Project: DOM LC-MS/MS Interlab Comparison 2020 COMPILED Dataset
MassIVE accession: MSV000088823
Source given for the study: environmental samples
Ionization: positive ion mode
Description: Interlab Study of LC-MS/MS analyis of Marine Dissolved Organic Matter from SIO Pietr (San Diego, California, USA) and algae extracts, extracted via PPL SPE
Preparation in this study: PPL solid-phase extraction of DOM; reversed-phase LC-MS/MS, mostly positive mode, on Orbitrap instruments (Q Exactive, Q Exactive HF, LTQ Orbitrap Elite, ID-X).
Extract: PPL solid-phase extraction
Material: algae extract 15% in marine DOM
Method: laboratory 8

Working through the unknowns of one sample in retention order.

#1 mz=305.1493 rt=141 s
126.0549 0.031 <C6H8NO2+>, 172.0601 0.027, 191.0811 0.031 <C10H11N2O2+>, 214.0713 0.045, 220.9224 0.032,
245.1285 0.054 <C14H17N2O2+>, 259.1440 0.029 <C15H19N2O2+>, 273.1230 0.701 <C15H17N2O3+>, 287.1389 0.088 <C16H19N2O3+>, 305.1489 1.000 <C16H21N2O4+ precursor>
Interpretation: Ion C16H21N2O4+, likely [M+H]+ of C16H20N2O4; structure open.

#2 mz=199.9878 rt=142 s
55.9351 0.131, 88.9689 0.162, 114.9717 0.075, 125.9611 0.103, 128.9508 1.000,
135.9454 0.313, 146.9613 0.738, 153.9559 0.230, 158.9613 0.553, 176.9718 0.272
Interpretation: Reads as inorganic or metal-containing ion.

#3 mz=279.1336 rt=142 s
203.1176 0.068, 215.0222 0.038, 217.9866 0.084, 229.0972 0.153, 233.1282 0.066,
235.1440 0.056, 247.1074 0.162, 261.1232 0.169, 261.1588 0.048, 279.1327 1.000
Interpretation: Candidate ion formulas, none certain: C14H19N2O4+ (42% of fragment height). If right, neutral C14H18N2O4, [M+H]+. If C14H19N2O4+: fragment formulas: 261.1232 C14H17N2O3+, 247.1074 C13H15N2O3+, 235.1440 C13H19N2O2+, 233.1282 C13H17N2O2+, 229.0972 C13H13N2O2+, 203.1176 C12H15N2O+. Precursor loses H2O to 261.1232, CH4O to 247.1074, CO2 to 235.1440, CH2O2 to 233.1282.

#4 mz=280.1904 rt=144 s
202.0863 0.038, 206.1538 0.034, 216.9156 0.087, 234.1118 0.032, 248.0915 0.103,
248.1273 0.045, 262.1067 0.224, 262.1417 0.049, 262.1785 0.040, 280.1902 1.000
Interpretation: Likely calcium adduct ion: CaC10H30N3O3+.

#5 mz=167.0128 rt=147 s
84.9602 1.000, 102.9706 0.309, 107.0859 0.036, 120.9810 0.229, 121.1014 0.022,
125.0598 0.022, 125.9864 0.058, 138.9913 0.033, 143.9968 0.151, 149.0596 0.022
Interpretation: Reads as inorganic or metal-containing ion.

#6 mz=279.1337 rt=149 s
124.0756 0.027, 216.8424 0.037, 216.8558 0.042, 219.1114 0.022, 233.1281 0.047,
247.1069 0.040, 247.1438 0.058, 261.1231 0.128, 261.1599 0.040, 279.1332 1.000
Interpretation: Ion formula probably C14H19N2O4+.

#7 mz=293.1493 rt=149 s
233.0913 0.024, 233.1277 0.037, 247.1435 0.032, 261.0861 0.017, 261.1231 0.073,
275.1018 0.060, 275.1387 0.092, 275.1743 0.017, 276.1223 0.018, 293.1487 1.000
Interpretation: The ion is C15H21N2O4+.

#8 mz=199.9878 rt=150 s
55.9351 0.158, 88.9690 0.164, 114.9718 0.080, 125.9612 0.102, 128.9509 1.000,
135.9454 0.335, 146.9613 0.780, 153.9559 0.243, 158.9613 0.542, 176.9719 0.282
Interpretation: Reads as inorganic or metal-containing ion.

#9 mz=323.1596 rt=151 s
59.0611 0.043 <C2H7N2+>, 273.1233 0.091 <C15H17N2O3+>, 277.1187 0.048 <C14H17N2O4+>, 287.1038 0.043, 291.0975 0.061,
291.1335 0.165 <C15H19N2O4+>, 305.1132 0.168, 305.1495 0.198 <C16H21N2O4+>, 306.1330 0.173, 323.1595 1.000 <C16H23N2O5+ precursor>
Interpretation: Ion formula probably C16H23N2O5+.

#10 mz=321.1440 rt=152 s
84.0813 0.102 <C5H10N+>, 220.9286 0.037, 229.1546 0.036, 257.1857 0.089, 271.1074 0.134 <C15H15N2O3+>,
277.1546 0.057 <C15H21N2O3+>, 289.1181 0.067 <C15H17N2O4+>, 303.0991 0.033, 303.1335 0.162 <C16H19N2O4+>, 321.1443 1.000 <C16H21N2O5+ precursor>
Interpretation: Ion formula probably C16H21N2O5+.

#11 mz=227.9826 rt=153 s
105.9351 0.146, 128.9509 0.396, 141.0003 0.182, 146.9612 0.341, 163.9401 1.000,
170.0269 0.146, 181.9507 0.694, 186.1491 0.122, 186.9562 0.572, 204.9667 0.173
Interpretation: Reads as inorganic or metal-containing ion.

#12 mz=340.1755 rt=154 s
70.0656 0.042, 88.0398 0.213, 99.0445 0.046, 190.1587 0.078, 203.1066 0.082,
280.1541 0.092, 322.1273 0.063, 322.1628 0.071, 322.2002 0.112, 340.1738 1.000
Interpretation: Precursor loses C2H4O2 to 280.1541. Small ions: 99.0445 C5H7O2+, 88.0398 C3H6NO2+, 70.0656 C4H8N+. Commonly read as 70.0656 (proline immonium), though other structures fit.

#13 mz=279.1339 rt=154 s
177.1020 0.036 <C10H13N2O+>, 205.0965 0.026 <C11H13N2O2+>, 219.1117 0.031, 233.1285 0.041 <C13H17N2O2+>, 247.1069 0.081,
247.1440 0.081, 261.1228 0.122 <C14H17N2O3+>, 261.1588 0.058, 262.1071 0.031 <C14H16NO4+>, 279.1332 1.000 <C14H19N2O4+ precursor>
Interpretation: Ion formula probably C14H19N2O4+.

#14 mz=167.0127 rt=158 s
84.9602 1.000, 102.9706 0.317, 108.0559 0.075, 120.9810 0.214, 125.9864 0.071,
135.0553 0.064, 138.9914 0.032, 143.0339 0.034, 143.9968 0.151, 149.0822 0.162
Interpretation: Reads as inorganic or metal-containing ion.

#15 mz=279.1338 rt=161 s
124.0756 0.030 <C7H10NO+>, 219.1122 0.045 <C12H15N2O2+>, 219.1379 0.044, 233.1277 0.049, 247.1073 0.072 <C13H15N2O3+>,
247.1321 0.054, 247.1438 0.065, 261.1230 0.244 <C14H17N2O3+>, 262.1072 0.032 <C14H16NO4+>, 279.1334 1.000 <C14H19N2O4+ precursor>
Interpretation: Ion formula probably C14H19N2O4+. May be an in-source fragment.
